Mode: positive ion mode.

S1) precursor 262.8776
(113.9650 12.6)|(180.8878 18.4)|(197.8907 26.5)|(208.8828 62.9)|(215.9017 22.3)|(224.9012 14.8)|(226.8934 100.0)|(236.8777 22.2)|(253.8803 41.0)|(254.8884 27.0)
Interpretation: Reads as inorganic or metal-containing ion. It comes off at 11.3 min.

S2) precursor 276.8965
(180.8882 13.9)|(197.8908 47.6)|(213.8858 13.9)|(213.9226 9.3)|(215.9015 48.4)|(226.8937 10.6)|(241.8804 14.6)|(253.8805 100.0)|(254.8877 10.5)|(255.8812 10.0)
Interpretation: Reads as inorganic or metal-containing ion. It comes off at 11.3 min.

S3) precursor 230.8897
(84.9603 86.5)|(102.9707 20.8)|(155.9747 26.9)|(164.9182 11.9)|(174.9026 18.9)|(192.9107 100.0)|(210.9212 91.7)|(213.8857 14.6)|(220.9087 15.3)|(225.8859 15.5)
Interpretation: Reads as inorganic or metal-containing ion. It comes off at 11.3 min.

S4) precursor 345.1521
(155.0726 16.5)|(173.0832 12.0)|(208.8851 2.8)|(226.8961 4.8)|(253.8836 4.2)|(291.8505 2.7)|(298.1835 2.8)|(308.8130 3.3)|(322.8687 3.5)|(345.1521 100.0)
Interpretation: Ion formula probably C16H25O8+. Possibly formed in the source. It comes off at 11.3 min.

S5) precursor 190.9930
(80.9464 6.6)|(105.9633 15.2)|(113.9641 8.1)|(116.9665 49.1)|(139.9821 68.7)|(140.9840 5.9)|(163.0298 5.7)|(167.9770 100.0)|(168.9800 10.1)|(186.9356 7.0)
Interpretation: Reads as inorganic or metal-containing ion. It comes off at 11.3 min.

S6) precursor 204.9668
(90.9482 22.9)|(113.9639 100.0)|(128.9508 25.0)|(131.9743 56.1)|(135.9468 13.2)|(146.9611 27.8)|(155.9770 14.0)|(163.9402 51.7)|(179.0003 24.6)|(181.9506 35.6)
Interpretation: Reads as inorganic or metal-containing ion. It comes off at 11.4 min.

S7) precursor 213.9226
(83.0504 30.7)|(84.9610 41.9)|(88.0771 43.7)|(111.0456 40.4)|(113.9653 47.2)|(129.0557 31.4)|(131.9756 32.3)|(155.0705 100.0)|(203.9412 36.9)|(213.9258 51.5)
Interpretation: Reads as iron adduct ion (FeC5H3N2O2Cl+). It comes off at 11.4 min.

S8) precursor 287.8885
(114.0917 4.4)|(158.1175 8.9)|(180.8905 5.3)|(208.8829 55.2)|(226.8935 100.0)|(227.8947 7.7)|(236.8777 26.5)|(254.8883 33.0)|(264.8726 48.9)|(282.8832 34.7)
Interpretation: Reads as inorganic or metal-containing ion. It comes off at 11.4 min.

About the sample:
Source: Homo sapiens
Mass spectrometer: Q Exactive
Preparation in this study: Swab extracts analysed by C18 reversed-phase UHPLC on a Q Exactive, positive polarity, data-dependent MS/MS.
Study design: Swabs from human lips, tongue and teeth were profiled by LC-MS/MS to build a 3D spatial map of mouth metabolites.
Material: mouth swab
Method: C18 RP-UHPLC, Q Exactive, positive mode
Data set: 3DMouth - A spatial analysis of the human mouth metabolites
